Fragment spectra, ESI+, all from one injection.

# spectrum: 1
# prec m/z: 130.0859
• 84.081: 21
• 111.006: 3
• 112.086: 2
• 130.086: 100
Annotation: C6H12NO2+; most likely C6H11NO2 as [M+H]+. No structure assigned. A better scan would help confirm this. (p = 0.87). RT = 19 s.
Candidates for C6H11NO2 [M+H]+, with the chance of each: N-Methyl-L-proline, CN1CCCC1C(=O)O 0.23; other 0.77
Assigned peaks: 84.081 = C5H10N+; 130.086 = C6H12NO2+ (precursor)

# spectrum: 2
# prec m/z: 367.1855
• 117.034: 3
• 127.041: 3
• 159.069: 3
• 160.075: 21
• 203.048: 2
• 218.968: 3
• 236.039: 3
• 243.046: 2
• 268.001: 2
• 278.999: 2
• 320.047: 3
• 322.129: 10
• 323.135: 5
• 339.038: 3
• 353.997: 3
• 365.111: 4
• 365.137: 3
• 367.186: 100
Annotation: C18H27N2O6+; most likely C18H26N2O6 as [M+H]+. No structure assigned. A better scan would help confirm this. (p = 0.93). RT = 41 s.
Candidates for C18H26N2O6 [M+H]+, with the chance of each: CN(C)CCc1c[nH]c2ccc(OC3OC(CO)C(O)C(O)C3O)cc12 0.48; CN(C)CCc1c[nH]c2cc(OC3OC(CO)C(O)C(O)C3O)ccc12 0.17; other 0.35
Assigned peaks: 117.034 = C8H5O+; 160.075 = C10H10NO+; 322.129 = C16H20NO6+; 367.186 = C18H27N2O6+ (precursor)

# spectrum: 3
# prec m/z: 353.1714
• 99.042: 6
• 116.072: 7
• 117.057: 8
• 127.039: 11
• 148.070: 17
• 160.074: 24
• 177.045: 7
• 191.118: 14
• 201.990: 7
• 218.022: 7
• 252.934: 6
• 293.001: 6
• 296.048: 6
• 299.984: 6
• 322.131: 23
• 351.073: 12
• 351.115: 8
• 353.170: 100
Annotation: Ion formula probably C17H25N2O6+. A better scan would help confirm this. RT = 36 s

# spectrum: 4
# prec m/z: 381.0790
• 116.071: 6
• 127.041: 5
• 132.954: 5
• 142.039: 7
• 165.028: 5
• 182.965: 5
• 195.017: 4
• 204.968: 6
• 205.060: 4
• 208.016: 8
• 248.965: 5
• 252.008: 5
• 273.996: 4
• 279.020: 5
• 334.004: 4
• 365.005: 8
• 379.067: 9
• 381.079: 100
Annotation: Ion formula probably C12H22KO11+. This ion alone may not settle the call. RT = 20 s

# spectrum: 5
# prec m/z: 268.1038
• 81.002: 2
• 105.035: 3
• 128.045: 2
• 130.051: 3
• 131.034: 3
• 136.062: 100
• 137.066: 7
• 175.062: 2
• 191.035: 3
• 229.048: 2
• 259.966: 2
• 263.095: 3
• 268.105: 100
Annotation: Likely Adenosine, Nc1ncnc2c1ncn2C1OC(CO)C(O)C1O (C10H13N5O4, [M+H]+). (p = 0.78). RT = 33 s.
Candidates for C10H13N5O4 [M+H]+, with the chance of each: Adenosine, Nc1ncnc2c1ncn2C1OC(CO)C(O)C1O 0.78; other 0.22
Assigned peaks: 136.062 = C5H6N5+ protonated adenine; 268.105 = C10H14N5O4+ (precursor)

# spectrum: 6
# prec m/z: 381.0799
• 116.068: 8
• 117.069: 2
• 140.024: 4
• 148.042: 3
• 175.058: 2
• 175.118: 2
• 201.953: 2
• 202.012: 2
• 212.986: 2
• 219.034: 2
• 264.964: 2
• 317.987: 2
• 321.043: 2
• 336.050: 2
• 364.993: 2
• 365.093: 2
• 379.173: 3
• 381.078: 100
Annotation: Ion formula probably C12H22KO11+. This ion alone may not settle the call. RT = 18 s

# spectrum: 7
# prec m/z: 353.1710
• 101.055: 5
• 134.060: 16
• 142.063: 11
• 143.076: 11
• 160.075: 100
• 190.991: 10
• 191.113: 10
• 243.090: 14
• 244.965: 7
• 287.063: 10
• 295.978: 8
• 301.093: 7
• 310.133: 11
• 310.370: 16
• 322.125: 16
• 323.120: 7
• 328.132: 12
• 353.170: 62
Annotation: Ion formula probably C17H25N2O6+. (p = 0.65). RT = 36 s.
Candidates for C17H24N2O6 [M+H]+, with the chance of each: CNCCc1c[nH]c2ccc(OC3OC(CO)C(O)C(O)C3O)cc12 0.13; other 0.87
Assigned peaks: 134.060 = C8H8NO+; 160.075 = C10H10NO+; 322.125 = C16H20NO6+; 323.120 = C15H19N2O6+; 353.170 = C17H25N2O6+ (precursor)

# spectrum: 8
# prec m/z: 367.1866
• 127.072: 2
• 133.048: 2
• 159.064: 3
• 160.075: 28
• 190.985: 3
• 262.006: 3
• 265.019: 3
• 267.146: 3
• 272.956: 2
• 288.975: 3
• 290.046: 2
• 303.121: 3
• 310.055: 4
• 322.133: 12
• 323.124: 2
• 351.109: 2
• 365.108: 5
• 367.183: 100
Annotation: C18H27N2O6+; most likely C18H26N2O6 as [M+H]+. No structure assigned. A better scan would help confirm this. (p = 0.93). RT = 41 s.
Candidates for C18H26N2O6 [M+H]+, with the chance of each: CN(C)CCc1c[nH]c2ccc(OC3OC(CO)C(O)C(O)C3O)cc12 0.48; CN(C)CCc1c[nH]c2cc(OC3OC(CO)C(O)C(O)C3O)ccc12 0.17; other 0.35
Assigned peaks: 133.048 = C5H9O4+; 159.064 = C7H11O4+; 160.075 = C10H10NO+; 303.121 = C17H19O5+; 323.124 = C15H19N2O6+; 367.183 = C18H27N2O6+ (precursor)

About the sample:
Species: Citrus sinensis
Acquired on: maXis 4G
Material: leaf
Extract: ethanol (100%)
Dataset: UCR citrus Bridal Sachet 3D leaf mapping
